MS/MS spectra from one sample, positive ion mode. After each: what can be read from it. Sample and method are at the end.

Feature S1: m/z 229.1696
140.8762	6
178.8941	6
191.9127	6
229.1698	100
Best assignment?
Ion formula probably C15H21N2+. This scan alone may not settle the call. Elutes at 10.8 min.

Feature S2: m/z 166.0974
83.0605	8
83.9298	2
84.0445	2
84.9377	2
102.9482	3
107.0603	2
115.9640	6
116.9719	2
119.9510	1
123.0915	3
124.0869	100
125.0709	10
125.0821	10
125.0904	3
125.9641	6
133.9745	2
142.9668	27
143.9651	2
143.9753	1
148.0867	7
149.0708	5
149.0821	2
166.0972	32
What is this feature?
Ion C8H12N3O+, likely [M+H]+ of C8H11N3O; structure open. Confidence 0.85. Elutes at 11.8 min.
Candidates for C8H11N3O [M+H]+, with the chance of each: N-(2,5-dimethylpyrimidin-4-yl)acetamide, CC(=O)Nc1nc(C)ncc1C (in silico) 0.09 | CC(=O)Nc1cnc(C)nc1C (in silico) 0.04 | CC(=O)Nc1nc(C)cnc1C (in silico) 0.04 | other 0.83
Peaks: 83.0605 = C4H7N2+ (C4H5NO lost) | 124.0869 = C6H10N3+ (C2H2O lost) | 125.0709 = C6H9N2O+ (C2H3N lost) | 148.0867 = C8H10N3+ (H2O lost) | 149.0708 = C8H9N2O+ (NH3 lost) | 166.0972 = C8H12N3O+ (precursor)

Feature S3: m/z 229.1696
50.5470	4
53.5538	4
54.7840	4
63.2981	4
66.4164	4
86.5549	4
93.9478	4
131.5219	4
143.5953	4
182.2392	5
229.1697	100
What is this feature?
Ion formula probably C15H21N2+. This scan alone may not settle the call. Elutes at 11.0 min.

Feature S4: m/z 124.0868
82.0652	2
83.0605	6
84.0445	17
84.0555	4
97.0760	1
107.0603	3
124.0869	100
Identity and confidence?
Ion formula C6H10N3+; adduct and structure open. Elutes at 11.8 min.

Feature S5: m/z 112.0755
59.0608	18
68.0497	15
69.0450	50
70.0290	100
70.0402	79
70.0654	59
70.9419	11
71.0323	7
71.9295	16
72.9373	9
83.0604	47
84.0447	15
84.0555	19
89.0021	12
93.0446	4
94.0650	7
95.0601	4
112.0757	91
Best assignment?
Ion C6H10NO+, likely [M+H]+ of C6H9NO; structure open. Elutes at 11.8 min.

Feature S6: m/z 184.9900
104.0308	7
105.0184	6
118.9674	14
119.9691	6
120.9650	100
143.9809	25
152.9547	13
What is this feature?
Likely inorganic or metal-containing ion. Confidence 0.80. Elutes at 11.6 min.

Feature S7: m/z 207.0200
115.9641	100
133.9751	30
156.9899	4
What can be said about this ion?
Likely inorganic or metal-containing ion. This scan alone may not settle the call. Confidence 0.78. Elutes at 11.6 min.

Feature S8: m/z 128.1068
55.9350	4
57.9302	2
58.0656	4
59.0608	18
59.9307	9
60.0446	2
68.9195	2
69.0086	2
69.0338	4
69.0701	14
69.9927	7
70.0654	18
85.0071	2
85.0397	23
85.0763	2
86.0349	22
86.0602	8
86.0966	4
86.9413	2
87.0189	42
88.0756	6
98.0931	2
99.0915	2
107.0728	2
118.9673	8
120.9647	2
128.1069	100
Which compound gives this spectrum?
Ion C7H14NO+, likely [M+H]+ of C7H13NO; structure open. Elutes at 11.8 min.

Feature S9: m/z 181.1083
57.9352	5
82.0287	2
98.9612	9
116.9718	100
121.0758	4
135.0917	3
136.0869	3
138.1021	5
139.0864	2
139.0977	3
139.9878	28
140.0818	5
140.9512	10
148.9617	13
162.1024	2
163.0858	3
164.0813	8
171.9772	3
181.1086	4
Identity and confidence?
Ion formula probably C8H13N4O+. Another ion of the same compound would help confirm this. Much of the strong signal is not assigned to this ion. Elutes at 11.7 min.

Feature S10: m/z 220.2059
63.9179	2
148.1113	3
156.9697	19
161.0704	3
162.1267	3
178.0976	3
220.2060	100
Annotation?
Ion formula C15H26N+; adduct and structure open. This scan alone may not settle the call. Elutes at 11.7 min.

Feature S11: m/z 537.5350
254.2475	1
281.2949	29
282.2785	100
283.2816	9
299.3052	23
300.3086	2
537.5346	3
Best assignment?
Tentatively N-[2-(hexadecanoylamino)ethyl]hexadecanamide, CCCCCCCCCCCCCCCC(=O)NCCNC(=O)CCCCCCCCCCCCCCC or a related isomer (C34H68N2O2, [M+H]+). Class: Fatty Acyls. Confidence 0.68. Elutes at 11.4 min.
Candidates for C34H68N2O2 [M+H]+, with the chance of each: N-[2-(hexadecanoylamino)ethyl]hexadecanamide, CCCCCCCCCCCCCCCC(=O)NCCNC(=O)CCCCCCCCCCCCCCC 0.68 | other 0.32
Peaks: 281.2949 = C18H37N2+ | 282.2785 = C18H36NO+ | 299.3052 = C18H39N2O+ | 537.5346 = C34H69N2O2+ (precursor)

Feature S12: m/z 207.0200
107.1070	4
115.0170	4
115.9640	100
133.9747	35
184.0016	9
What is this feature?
Likely inorganic or metal-containing ion. This scan alone may not settle the call. Confidence 0.78. Elutes at 11.1 min.

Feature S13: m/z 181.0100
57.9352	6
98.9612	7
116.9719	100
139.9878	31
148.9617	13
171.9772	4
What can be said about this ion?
Likely inorganic or metal-containing ion. Confidence 0.80. Elutes at 11.1 min.

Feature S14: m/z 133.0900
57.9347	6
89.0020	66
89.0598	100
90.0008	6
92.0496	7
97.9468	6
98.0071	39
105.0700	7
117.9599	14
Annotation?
Low-mass fragments fit 105.0700 C8H9+, 92.0496 C6H6N+. Elutes at 11.7 min.

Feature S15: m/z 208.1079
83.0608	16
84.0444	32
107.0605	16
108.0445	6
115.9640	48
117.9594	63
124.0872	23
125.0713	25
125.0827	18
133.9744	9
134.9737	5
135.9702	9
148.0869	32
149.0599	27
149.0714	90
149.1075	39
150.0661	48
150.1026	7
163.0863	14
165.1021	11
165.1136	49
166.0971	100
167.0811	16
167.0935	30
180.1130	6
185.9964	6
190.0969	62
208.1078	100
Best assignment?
Ion formula probably C10H14N3O2+. Confidence 0.52. Elutes at 11.8 min.
Candidates for C10H13N3O2 [M+H]+, with the chance of each: N-(3-acetamido-5-aminophenyl)acetamide, CC(=O)Nc1cc(N)cc(NC(C)=O)c1 0.10 | N-(3-acetamido-4-aminophenyl)acetamide, CC(=O)Nc1ccc(N)c(NC(C)=O)c1 0.05 | N-(4-acetamido-3-aminophenyl)acetamide, CC(=O)Nc1ccc(NC(C)=O)c(N)c1 0.03 | other 0.82
Peaks: 83.0608 = C4H7N2+ | 84.0444 = C4H6NO+ | 107.0605 = C6H7N2+ | 108.0445 = C6H6NO+ | 124.0872 = C6H10N3+ (C4H4O2 lost) | 125.0713 = C6H9N2O+ (C4H5NO lost) | 148.0869 = C8H10N3+ (C2H4O2 lost) | 149.0599 = C9H9O2+ (CH5N3 lost) | 149.0714 = C8H9N2O+ (C2H5NO lost) | 149.1075 = C9H13N2+ (CHNO2 lost) | 150.0661 = C7H8N3O+ (C3H6O lost) | 150.1026 = C8H12N3+ (C2H2O2 lost) | 163.0863 = C9H11N2O+ (CH3NO lost) | 165.1021 = C9H13N2O+ (HNCO lost) | 166.0971 = C8H12N3O+ (C2H2O lost) | 167.0811 = C8H11N2O2+ (C2H3N lost) | 167.0935 = C9H13NO2+• | 180.1130 = C9H14N3O+ (CO lost) | 190.0969 = C10H12N3O+ (H2O lost) | 208.1078 = C10H14N3O2+ (precursor)

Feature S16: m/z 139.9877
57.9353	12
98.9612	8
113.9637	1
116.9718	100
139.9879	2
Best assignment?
Likely inorganic or metal-containing ion. Confidence 0.80. Elutes at 10.9 min.

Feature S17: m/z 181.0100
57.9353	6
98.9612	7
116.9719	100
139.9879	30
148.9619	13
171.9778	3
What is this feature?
Likely inorganic or metal-containing ion. Confidence 0.80. Elutes at 11.4 min.

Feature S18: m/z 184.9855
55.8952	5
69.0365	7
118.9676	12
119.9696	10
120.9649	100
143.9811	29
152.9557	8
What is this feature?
Likely inorganic or metal-containing ion. Confidence 0.80. Elutes at 11.0 min.

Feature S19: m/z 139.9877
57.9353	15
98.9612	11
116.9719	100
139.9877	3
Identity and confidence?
Likely inorganic or metal-containing ion. Confidence 0.80. Elutes at 11.4 min.

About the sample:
Organism or sample type: Rattus norvegicus
Acquired on: Q Exactive
Preparation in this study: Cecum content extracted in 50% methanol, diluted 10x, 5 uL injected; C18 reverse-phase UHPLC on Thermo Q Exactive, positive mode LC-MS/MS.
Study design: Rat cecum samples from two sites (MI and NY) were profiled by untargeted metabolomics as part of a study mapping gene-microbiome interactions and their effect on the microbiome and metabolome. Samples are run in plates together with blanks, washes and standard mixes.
Sample metadata: setting: site MI; method: C18 reverse phase, positive mode, Q Exactive; material: cecum; extract: 50% MeOH
Title: CMI - SEED - Cecum Metabolomics
Accession: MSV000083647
